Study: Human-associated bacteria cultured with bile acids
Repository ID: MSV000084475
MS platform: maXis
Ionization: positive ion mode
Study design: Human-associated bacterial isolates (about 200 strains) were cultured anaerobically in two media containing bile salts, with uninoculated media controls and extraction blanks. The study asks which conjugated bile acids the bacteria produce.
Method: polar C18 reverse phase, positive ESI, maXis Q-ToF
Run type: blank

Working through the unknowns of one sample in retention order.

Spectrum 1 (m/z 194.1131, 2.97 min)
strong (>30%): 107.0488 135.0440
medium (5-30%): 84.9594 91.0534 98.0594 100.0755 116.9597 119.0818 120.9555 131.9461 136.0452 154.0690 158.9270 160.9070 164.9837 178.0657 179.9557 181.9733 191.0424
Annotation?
Losses from the precursor: C2H5NO2 to 119.0818.

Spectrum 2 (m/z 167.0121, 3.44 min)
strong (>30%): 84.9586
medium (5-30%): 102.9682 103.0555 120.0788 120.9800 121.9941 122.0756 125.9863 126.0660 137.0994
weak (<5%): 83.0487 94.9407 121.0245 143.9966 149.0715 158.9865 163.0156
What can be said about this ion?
Likely inorganic or metal-containing ion. (p = 0.80)

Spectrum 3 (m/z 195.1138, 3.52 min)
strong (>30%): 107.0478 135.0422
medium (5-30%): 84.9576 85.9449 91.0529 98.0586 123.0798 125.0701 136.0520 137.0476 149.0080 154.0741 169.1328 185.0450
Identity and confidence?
Composition C10H15N2O2+; not identified further. A better scan would help confirm this. Some main peaks are unassigned, so the spectrum may be mixed.

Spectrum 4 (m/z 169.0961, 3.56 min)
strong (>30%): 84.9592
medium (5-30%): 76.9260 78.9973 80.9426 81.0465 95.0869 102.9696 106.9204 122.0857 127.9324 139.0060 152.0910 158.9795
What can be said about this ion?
Best ion formula, uncertain: C8H13N2O2+. A better scan would help confirm this. Some main peaks are unassigned, so the spectrum may be mixed.

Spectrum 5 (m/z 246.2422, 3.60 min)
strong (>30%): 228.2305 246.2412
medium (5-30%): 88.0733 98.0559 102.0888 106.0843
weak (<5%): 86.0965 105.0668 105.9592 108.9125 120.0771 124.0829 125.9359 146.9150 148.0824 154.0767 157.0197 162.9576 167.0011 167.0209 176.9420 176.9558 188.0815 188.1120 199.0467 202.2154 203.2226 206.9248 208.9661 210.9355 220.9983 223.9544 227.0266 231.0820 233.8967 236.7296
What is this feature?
Best ion formula, uncertain: C14H32NO2+.

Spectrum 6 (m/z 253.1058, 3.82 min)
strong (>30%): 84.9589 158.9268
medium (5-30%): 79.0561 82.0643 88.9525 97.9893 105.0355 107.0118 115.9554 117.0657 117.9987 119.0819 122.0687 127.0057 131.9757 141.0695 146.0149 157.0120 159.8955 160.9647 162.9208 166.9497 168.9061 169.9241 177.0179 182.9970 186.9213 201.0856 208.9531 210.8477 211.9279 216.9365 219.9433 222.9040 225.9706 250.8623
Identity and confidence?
Small ions: 141.0695 C11H9+, 117.0657 C4H9N2O2+, 82.0643 C5H8N+.

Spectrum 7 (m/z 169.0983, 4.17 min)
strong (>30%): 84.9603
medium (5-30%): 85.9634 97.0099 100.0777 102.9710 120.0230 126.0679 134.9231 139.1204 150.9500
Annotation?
Best ion formula, uncertain: C8H13N2O2+. A better scan would help confirm this. Some main peaks are unassigned, so the spectrum may be mixed.

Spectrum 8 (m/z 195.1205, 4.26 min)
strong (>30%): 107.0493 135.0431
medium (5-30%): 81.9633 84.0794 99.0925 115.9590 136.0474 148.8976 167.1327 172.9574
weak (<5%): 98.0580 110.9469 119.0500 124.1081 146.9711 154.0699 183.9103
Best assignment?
Composition C11H16NO2+; not identified further. What was isolated is the M+1 isotope of that ion. (p = 0.94)

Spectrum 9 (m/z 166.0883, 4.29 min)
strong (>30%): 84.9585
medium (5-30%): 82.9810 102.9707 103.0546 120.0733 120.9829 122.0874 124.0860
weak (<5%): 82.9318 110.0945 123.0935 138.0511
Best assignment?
Small ions: 103.0546 C8H7+.

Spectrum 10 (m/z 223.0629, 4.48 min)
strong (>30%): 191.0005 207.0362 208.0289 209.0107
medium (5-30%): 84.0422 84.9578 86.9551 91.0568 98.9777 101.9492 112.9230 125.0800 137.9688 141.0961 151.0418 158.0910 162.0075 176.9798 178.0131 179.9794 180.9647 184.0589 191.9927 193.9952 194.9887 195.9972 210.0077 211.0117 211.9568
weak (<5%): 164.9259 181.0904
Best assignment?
Best ion formula, uncertain: C9H19S3+. A better scan would help confirm this. Some main peaks are unassigned, so the spectrum may be mixed.

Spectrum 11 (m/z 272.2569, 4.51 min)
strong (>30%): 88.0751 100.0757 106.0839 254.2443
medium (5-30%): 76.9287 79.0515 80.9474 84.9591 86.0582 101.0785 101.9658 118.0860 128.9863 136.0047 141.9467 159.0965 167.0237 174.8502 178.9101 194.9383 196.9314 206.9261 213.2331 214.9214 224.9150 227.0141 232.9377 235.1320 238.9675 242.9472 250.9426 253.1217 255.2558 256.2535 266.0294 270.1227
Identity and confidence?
Composition C16H34NO2+; not identified further. A better scan would help confirm this. Some main peaks are unassigned, so the spectrum may be mixed.

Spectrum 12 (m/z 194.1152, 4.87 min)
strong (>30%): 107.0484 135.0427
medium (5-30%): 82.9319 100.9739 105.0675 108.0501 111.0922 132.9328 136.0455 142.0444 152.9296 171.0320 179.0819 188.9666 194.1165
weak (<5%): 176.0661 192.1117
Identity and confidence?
Losses from the precursor: C3H9N to 135.0427.

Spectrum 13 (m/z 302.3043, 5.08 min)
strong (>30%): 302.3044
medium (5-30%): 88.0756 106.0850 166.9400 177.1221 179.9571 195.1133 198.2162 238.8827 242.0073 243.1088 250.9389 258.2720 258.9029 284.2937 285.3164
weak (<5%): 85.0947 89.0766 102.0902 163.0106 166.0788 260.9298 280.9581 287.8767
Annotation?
Best ion formula, uncertain: C18H40NO2+.

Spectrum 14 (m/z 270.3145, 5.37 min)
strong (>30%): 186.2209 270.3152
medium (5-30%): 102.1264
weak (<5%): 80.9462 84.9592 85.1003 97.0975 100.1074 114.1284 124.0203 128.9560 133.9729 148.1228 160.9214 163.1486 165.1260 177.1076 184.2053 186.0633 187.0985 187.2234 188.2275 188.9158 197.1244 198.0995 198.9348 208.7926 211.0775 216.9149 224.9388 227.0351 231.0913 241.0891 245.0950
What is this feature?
Composition C18H40N+; not identified further. A better scan would help confirm this. (p = 0.97).
Peaks:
  270.3152: C18H40N+ (precursor)
  186.2209: C12H28N+ (C6H12 lost)
  184.2053: C12H26N+ (C6H14 lost)
  114.1284: C7H16N+

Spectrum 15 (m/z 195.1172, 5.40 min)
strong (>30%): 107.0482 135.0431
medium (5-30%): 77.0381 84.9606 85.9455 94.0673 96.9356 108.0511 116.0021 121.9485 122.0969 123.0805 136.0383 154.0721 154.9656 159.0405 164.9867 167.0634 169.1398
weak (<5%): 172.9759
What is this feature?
Small ions: 77.0381 C6H5+.

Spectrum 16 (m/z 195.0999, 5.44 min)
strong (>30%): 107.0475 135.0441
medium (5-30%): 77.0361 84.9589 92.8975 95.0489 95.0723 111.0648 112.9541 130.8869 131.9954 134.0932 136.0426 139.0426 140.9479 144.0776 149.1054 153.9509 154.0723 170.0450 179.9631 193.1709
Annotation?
Best ion formula, uncertain: C9H16NaO3+. A better scan would help confirm this. (p = 0.75).
Peaks:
  107.0475: C5H8NaO+ (C4H8O2 lost)
  95.0489: C6H7O+
